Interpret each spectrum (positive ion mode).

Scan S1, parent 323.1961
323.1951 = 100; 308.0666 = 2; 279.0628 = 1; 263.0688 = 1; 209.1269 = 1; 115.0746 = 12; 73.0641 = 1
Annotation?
C17H27N2O4+; most likely C17H26N2O4 as [M+H]+. No structure assigned. (p = 0.71). RT = 5.1 min.
Annotated peaks: 73.0641 C4H9O+; 115.0746 C6H11O2+; 209.1269 C11H17N2O2+; 323.1951 precursor

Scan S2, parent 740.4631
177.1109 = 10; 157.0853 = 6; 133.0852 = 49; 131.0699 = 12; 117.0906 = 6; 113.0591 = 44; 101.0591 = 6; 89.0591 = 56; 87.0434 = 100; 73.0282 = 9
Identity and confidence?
Tentatively HO-PEG16-OH, OCCOCCOCCOCCOCCOCCOCCOCCOCCOCCOCCOCCOCCOCCOCCOCCO (C32H66O17, [M+NH4]+). Class: Organooxygen compounds. (p = 0.59). RT = 5.1 min.
Annotated peaks: 73.0282 C3H5O2+; 87.0434 C4H7O2+; 89.0591 C4H9O2+; 101.0591 C5H9O2+; 113.0591 C6H9O2+; 117.0906 C6H13O2+; 131.0699 C6H11O3+; 133.0852 C6H13O3+; 157.0853 C8H13O3+; 177.1109 C8H17O4+
Structure candidates for C32H66O17 [M+NH4]+, most likely first: HO-PEG16-OH, OCCOCCOCCOCCOCCOCCOCCOCCOCCOCCOCCOCCOCCOCCOCCOCCO: 0.59; CCOC(O)COCCOCCOCCOCCOCCOCCOCCOCCOCCOCCOCCOCCOCCOCCO: 0.05; something else: 0.36

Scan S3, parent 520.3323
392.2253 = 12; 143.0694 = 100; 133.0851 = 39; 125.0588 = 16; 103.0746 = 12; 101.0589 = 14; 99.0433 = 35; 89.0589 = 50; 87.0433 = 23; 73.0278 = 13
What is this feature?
C22H50NO12+; most likely C22H46O12 as [M+NH4]+. No structure assigned. (p = 0.81). RT = 5.3 min.
Annotated peaks: 73.0278 C3H5O2+; 87.0433 C4H7O2+; 89.0589 C4H9O2+; 99.0433 C5H7O2+; 101.0589 C5H9O2+; 103.0746 C5H11O2+; 125.0588 C7H9O2+; 133.0851 C6H13O3+; 143.0694 C7H11O3+
Structure candidates for C22H46O12 [M+NH4]+, most likely first: undecaethylene glycol, OCCOCCOCCOCCOCCOCCOCCOCCOCCOCCOCCO: 0.10; something else: 0.90

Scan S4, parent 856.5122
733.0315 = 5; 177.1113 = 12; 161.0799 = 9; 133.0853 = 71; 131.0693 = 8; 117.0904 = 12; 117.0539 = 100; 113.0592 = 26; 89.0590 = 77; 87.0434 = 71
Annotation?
Tentatively COC(=O)COCCOCCOCCOCCOCCOCCOCCOCCOCCOCCOCCOCCOCCOCCOCCOCCOCCO (C37H74O20, [M+NH4]+). Class: Carboxylic acids and derivatives. (p = 0.50). RT = 5.3 min.
Annotated peaks: 87.0434 C4H7O2+; 89.0590 C4H9O2+; 113.0592 C6H9O2+; 117.0539 C5H9O3+; 117.0904 C6H13O2+; 131.0693 C6H11O3+; 133.0853 C6H13O3+; 161.0799 C7H13O4+; 177.1113 C8H17O4+
Structure candidates for C37H74O20 [M+NH4]+, most likely first: COC(=O)COCCOCCOCCOCCOCCOCCOCCOCCOCCOCCOCCOCCOCCOCCOCCOCCOCCO: 0.50; O=C(O)CCOCCOCCOCCOCCOCCOCCOCCOCCOCCOCCOCCOCCOCCOCCOCCOCCOCCO: 0.07; something else: 0.43

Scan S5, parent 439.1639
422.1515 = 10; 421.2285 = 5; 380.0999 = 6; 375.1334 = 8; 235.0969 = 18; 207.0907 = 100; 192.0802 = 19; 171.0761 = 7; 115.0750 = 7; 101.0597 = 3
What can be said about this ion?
C22H24ClN6O2+; most likely C22H23ClN6O2 as [M+H]+. No structure assigned. (p = 0.90). RT = 5.3 min.
Annotated peaks: 115.0750 C6H11O2+; 192.0802 C14H10N+; 207.0907 C14H11N2+; 235.0969 C14H11N4+
Structure candidates for C22H23ClN6O2 [M+H]+, most likely first: CCCC(O)c1nc(Cl)c(CO)n1Cc1ccc(-c2ccccc2-c2nn[nH]n2)cc1: 0.18; CC(O)CCc1nc(Cl)c(CO)n1Cc1ccc(-c2ccccc2-c2nn[nH]n2)cc1: 0.13; CCCCc1nc(Cl)c(C(O)O)n1Cc1ccc(-c2ccccc2-c2nn[nH]n2)cc1: 0.06; something else: 0.63

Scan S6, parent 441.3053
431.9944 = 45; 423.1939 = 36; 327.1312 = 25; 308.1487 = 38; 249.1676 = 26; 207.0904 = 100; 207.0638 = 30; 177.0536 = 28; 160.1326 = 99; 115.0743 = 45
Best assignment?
Ion formula C21H45O9+; adduct and structure open. A better scan would help confirm this. RT = 5.3 min

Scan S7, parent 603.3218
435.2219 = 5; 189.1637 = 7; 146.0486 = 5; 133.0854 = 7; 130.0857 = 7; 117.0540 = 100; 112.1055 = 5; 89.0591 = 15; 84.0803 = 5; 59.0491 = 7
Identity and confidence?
Tentatively O=C(O)CCOCCOCCOCCOCCOCCOCCOCCOCCOCCOCCOCCC(=O)O (C26H50O15, [M+H]+). Class: Carboxylic acids and derivatives. (p = 0.55). RT = 5.3 min.
Annotated peaks: 59.0491 C3H7O+; 89.0591 C4H9O2+; 117.0540 C5H9O3+; 133.0854 C6H13O3+; 189.1637 C14H21+
Structure candidates for C26H50O15 [M+H]+, most likely first: O=C(O)CCOCCOCCOCCOCCOCCOCCOCCOCCOCCOCCOCCC(=O)O: 0.55; something else: 0.45

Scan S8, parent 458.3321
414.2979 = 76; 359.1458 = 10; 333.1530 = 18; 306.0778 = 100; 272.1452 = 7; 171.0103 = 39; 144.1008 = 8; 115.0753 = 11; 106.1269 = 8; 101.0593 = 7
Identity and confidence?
Best ion formula, uncertain: C21H48NO9+. A better scan would help confirm this. RT = 5.4 min

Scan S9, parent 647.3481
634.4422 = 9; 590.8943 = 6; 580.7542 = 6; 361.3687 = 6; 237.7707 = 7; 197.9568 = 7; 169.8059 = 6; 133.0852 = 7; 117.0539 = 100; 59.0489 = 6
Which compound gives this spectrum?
C28H55O16+; most likely C28H54O16 as [M+H]+. No structure assigned. (p = 0.77). RT = 5.5 min.
Annotated peaks: 59.0489 C3H7O+; 117.0539 C5H9O3+; 133.0852 C6H13O3+
Structure candidates for C28H54O16 [M+H]+, most likely first: O=C(O)CCOCCOCCOCCOCCOCCOCCOCCOCCOCCOCCOCCOCCC(=O)O: 0.44; COC(=O)COCCOCCOCCOCCOCCOCCOCCOCCOCCOCCOCCOCCC(=O)O: 0.05; something else: 0.51

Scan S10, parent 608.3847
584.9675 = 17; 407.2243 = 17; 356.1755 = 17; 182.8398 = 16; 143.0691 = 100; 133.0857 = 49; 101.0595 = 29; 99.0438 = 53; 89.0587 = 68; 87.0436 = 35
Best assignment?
C26H58NO14+; most likely C26H54O14 as [M+NH4]+. No structure assigned. (p = 0.73). RT = 5.5 min.
Annotated peaks: 87.0436 C4H7O2+; 89.0587 C4H9O2+; 99.0438 C5H7O2+; 101.0595 C5H9O2+; 133.0857 C6H13O3+; 143.0691 C7H11O3+
Structure candidates for C26H54O14 [M+NH4]+, most likely first: HO-PEG13-OH, OCCOCCOCCOCCOCCOCCOCCOCCOCCOCCOCCOCCOCCO: 0.16; something else: 0.84

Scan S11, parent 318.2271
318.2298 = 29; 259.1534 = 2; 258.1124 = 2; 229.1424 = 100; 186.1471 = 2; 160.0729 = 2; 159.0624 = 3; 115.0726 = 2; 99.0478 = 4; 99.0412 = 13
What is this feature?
Ion formula C16H32NO5+; adduct and structure open. A better scan would help confirm this. (p = 0.97). RT = 5.5 min.
Annotated peaks: 229.1424 C12H21O4+ loss of C4H11NO

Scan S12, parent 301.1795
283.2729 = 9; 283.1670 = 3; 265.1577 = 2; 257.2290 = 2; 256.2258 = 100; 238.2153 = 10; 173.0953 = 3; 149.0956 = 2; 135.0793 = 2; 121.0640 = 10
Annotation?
Ion formula C19H25O3+; adduct and structure open. A better scan would help confirm this. RT = 5.6 min

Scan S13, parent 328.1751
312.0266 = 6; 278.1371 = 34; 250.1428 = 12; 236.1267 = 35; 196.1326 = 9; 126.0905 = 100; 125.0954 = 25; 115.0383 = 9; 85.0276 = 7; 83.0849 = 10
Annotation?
Best ion formula, uncertain: C16H26NO6+. (p = 0.66). RT = 5.6 min.
Annotated peaks: 83.0849 C6H11+; 85.0276 C4H5O2+; 115.0383 C5H7O3+; 125.0954 C8H13O+; 126.0905 C7H12NO+; 196.1326 C11H18NO2+; 236.1267 C13H18NO3+ loss of C3H8O3; 250.1428 C14H20NO3+ loss of C2H6O3; 278.1371 C15H20NO4+ loss of CH6O2

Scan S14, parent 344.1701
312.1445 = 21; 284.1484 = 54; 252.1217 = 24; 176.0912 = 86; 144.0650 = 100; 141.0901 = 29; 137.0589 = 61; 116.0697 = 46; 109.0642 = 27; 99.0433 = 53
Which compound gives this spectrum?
Neutral losses: C2H4O2 to 284.1484, C8H13NO5 to 141.0901. Formula candidates: C16H26NO7+, score 0.83. Under C16H26NO7+: main product ions: 284.1484 C14H22NO5+, 252.1217 C13H18NO4+, 176.0912 C7H14NO4+, 141.0901 C8H13O2+, 137.0589 C8H9O2+, 109.0642 C7H9O+, 99.0433 C5H7O2+. RT = 5.6 min

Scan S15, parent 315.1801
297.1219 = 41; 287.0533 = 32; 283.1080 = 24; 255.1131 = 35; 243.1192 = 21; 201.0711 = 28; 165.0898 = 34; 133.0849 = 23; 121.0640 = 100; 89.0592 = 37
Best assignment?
By mass alone: 133.0849 C6H13O3+, 121.0640 C8H9O+, 89.0592 C4H9O2+. RT = 5.7 min

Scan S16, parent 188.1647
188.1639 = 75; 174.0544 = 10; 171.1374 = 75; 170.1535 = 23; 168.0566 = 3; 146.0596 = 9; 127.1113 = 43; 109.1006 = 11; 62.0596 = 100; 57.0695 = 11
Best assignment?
Tentatively NAE 8:0, CCCCCCCC(=O)NCCO (C10H21NO2, [M+H]+). Class: Organonitrogen compounds. (p = 0.53). RT = 5.7 min.
Annotated peaks: 57.0695 C4H9+; 62.0596 C2H8NO+; 109.1006 C8H13+ loss of C2H9NO2; 127.1113 C8H15O+ loss of C2H7NO; 170.1535 C10H20NO+ loss of H2O; 171.1374 C10H19O2+ loss of NH3; 188.1639 precursor
Structure candidates for C10H21NO2 [M+H]+, most likely first: NAE 8:0, CCCCCCCC(=O)NCCO: 0.53; 2-aminoethyl octanoate, CCCCCCCC(=O)OCCN (in silico): 0.03; something else: 0.44

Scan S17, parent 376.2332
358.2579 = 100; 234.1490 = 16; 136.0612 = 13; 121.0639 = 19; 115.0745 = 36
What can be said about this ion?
Ion formula C18H34NO7+; adduct and structure open. A better scan would help confirm this. RT = 5.8 min

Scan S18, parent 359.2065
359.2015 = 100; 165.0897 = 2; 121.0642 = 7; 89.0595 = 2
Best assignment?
Tentatively OCCOCCOCCOCCOCCOCCOc1ccccc1 (C18H30O7, [M+H]+). (p = 0.67). RT = 5.8 min.
Annotated peaks: 89.0595 C4H9O2+; 121.0642 C8H9O+; 165.0897 C10H13O2+; 359.2015 precursor
Structure candidates for C18H30O7 [M+H]+, most likely first: OCCOCCOCCOCCOCCOCCOc1ccccc1: 0.67; something else: 0.33

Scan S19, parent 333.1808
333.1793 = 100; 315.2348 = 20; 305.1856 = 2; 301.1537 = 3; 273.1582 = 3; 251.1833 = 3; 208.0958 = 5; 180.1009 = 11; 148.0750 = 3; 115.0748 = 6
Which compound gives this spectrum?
C18H25N2O4+; most likely C18H24N2O4 as [M+H]+. No structure assigned. A better scan would help confirm this. (p = 0.73). RT = 6.0 min.
Annotated peaks: 115.0748 C6H11O2+; 148.0750 C9H10NO+; 180.1009 C10H14NO2+; 208.0958 C11H14NO3+; 273.1582 C16H21N2O2+ loss of C2H4O2; 301.1537 C17H21N2O3+ loss of CH4O; 333.1793 precursor

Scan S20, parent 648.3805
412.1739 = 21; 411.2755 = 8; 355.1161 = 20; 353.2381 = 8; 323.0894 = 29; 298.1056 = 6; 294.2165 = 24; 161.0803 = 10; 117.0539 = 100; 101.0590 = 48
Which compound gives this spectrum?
C28H58NO15+; most likely C28H54O15 as [M+NH4]+. No structure assigned. Class: Carboxylic acids and derivatives. A better scan would help confirm this. (p = 0.90). RT = 6.0 min.
Annotated peaks: 101.0590 C5H9O2+; 117.0539 C5H9O3+; 161.0803 C7H13O4+; 294.2165 C18H30O3+•; 298.1056 C17H16NO4+; 323.0894 C19H15O5+; 355.1161 C20H19O6+
Structure candidates for C28H54O15 [M+NH4]+, most likely first: CCOC(=O)CCOCCOCCOCCOCCOCCOCCOCCOCCOCCOCCOCC(=O)OC: 0.12; CCC(=O)OCCOCCOCCOCCOCCOCCOCCOCCOCCOCCOCCOCC(=O)OC (in silico): 0.05; COC(=O)CCOCCOCCOCCOCCOCCOCCOCCOCCOCCOCCOCCOC(C)=O: 0.03; something else: 0.80

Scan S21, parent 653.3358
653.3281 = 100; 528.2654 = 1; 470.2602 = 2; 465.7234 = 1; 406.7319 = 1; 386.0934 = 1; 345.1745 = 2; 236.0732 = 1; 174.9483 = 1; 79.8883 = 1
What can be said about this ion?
Ion formula C28H54NaO15+; adduct and structure open. This ion alone may not settle the call. RT = 6.0 min

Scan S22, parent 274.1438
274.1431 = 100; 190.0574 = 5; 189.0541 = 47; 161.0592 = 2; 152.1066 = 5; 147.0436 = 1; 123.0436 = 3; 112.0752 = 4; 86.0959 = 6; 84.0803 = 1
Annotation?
Tentatively O=C(C=CC=Cc1ccc(O)c(O)c1)N1CCCCC1 (C16H19NO3, [M+H]+). Class: Piperidines. (p = 0.66). RT = 6.0 min.
Annotated peaks: 86.0959 C5H12N+; 112.0752 C6H10NO+; 123.0436 C7H7O2+; 152.1066 C9H14NO+; 161.0592 C10H9O2+; 189.0541 C11H9O3+ loss of C5H11N; 274.1431 precursor
Structure candidates for C16H19NO3 [M+H]+, most likely first: O=C(C=CC=Cc1ccc(O)c(O)c1)N1CCCCC1: 0.66; something else: 0.34

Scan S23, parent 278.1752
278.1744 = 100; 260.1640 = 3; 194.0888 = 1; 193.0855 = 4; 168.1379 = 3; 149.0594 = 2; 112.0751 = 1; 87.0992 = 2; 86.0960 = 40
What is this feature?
Likely O=C(CCCCc1ccc(O)c(O)c1)N1CCCCC1 (C16H23NO3, [M+H]+). Class: Piperidines. (p = 0.80). RT = 6.1 min.
Annotated peaks: 86.0960 C5H12N+; 149.0594 C9H9O2+; 168.1379 C10H18NO+; 193.0855 C11H13O3+ loss of C5H11N; 260.1640 C16H22NO2+ loss of H2O; 278.1744 precursor
Structure candidates for C16H23NO3 [M+H]+, most likely first: O=C(CCCCc1ccc(O)c(O)c1)N1CCCCC1: 0.80; something else: 0.20

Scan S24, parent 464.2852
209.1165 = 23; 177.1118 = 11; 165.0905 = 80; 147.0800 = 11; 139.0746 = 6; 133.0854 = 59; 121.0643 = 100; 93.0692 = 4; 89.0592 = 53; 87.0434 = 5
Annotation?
Tentatively OCCOCCOCCOCCOCCOCCOCCOCCOc1ccccc1 (C22H38O9, [M+NH4]+). (p = 0.67). RT = 6.1 min.
Annotated peaks: 87.0434 C4H7O2+; 89.0592 C4H9O2+; 93.0692 C7H9+; 121.0643 C8H9O+; 133.0854 C6H13O3+; 139.0746 C8H11O2+; 147.0800 C10H11O+; 165.0905 C10H13O2+; 177.1118 C8H17O4+; 209.1165 C12H17O3+
Structure candidates for C22H38O9 [M+NH4]+, most likely first: OCCOCCOCCOCCOCCOCCOCCOCCOc1ccccc1: 0.67; something else: 0.33

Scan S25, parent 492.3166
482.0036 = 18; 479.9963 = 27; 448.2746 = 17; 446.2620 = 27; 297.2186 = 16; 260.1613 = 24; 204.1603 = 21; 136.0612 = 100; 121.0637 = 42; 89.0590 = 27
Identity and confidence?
By mass alone: 136.0612 C5H6N5+, 121.0637 C8H9O+, 89.0590 C4H9O2+. RT = 6.1 min

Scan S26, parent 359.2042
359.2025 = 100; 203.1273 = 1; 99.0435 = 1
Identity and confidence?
Best ion formula, uncertain: C14H27N6O5+. A better scan would help confirm this. (p = 0.82). RT = 6.2 min.
Annotated peaks: 99.0435 C5H7O2+; 359.2025 precursor
Structure candidates for C14H28N6O6 [M+H-H2O]+, most likely first: COCN(CO)c1nc(N(COC)COC)nc(N(COC)COC)n1: 0.30; something else: 0.70

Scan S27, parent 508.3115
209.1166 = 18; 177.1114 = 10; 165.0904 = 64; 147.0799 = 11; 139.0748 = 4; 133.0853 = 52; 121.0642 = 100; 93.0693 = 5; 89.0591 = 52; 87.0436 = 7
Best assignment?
Likely OCCOCCOCCOCCOCCOCCOCCOCCOCCOc1ccccc1 (C24H42O10, [M+NH4]+). Class: Phenol ethers. (p = 0.76). RT = 6.2 min.
Annotated peaks: 87.0436 C4H7O2+; 89.0591 C4H9O2+; 93.0693 C7H9+; 121.0642 C8H9O+; 133.0853 C6H13O3+; 139.0748 C8H11O2+; 147.0799 C10H11O+; 165.0904 C10H13O2+; 177.1114 C8H17O4+; 209.1166 C12H17O3+
Structure candidates for C24H42O10 [M+NH4]+, most likely first: OCCOCCOCCOCCOCCOCCOCCOCCOCCOc1ccccc1: 0.76; something else: 0.24

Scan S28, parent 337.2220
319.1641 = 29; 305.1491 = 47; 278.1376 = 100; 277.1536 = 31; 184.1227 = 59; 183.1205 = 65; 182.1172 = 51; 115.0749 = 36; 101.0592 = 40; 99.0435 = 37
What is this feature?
By mass alone: 115.0749 C6H11O2+, 101.0592 C5H9O2+, 99.0435 C5H7O2+. RT = 6.3 min

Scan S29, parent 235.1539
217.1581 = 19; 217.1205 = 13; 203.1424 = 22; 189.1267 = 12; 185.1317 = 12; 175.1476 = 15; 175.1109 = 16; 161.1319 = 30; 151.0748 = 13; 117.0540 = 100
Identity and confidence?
C11H23O5+; most likely C11H22O5 as [M+H]+. No structure assigned. RT = 6.3 min

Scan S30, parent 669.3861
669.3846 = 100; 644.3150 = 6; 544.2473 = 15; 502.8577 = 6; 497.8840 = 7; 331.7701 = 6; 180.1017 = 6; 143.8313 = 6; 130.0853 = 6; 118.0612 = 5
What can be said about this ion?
Best ion formula, uncertain: C36H53N4O8+. A better scan would help confirm this. RT = 6.3 min

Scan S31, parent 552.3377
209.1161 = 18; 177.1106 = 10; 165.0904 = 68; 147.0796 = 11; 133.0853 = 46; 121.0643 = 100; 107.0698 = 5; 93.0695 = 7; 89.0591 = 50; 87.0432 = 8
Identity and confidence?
Likely OCCOCCOCCOCCOCCOCCOCCOCCOCCOCCOc1ccccc1 (C26H46O11, [M+NH4]+). Class: Phenol ethers. (p = 0.73). RT = 6.3 min.
Annotated peaks: 87.0432 C4H7O2+; 89.0591 C4H9O2+; 93.0695 C7H9+; 107.0698 C4H11O3+; 121.0643 C8H9O+; 133.0853 C6H13O3+; 147.0796 C10H11O+; 165.0904 C10H13O2+; 177.1106 C8H17O4+; 209.1161 C12H17O3+
Structure candidates for C26H46O11 [M+NH4]+, most likely first: OCCOCCOCCOCCOCCOCCOCCOCCOCCOCCOc1ccccc1: 0.73; something else: 0.27

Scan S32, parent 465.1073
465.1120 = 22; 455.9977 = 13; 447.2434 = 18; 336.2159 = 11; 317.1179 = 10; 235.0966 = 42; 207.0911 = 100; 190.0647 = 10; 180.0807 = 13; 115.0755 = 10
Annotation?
Formula candidates: C19H21N4O8S+, score 0.20. RT = 6.3 min

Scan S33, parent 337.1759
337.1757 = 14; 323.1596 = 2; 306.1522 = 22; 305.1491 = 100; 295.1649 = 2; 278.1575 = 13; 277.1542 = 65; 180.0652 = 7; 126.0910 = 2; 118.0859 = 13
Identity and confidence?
Best ion formula, uncertain: C17H25N2O5+. RT = 6.4 min

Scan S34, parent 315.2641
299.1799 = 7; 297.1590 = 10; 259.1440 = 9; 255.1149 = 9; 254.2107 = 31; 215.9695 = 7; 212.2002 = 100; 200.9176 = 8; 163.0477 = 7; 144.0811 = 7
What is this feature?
Best ion formula, uncertain: C17H35N2O3+. A better scan would help confirm this. (p = 0.84). RT = 6.4 min.
Annotated peaks: 212.2002 C13H26NO+; 254.2107 C15H28NO2+ loss of C2H7NO

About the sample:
Source given for the study: environmental samples
Acquired on: LTQ Orbitrap Elite
Material: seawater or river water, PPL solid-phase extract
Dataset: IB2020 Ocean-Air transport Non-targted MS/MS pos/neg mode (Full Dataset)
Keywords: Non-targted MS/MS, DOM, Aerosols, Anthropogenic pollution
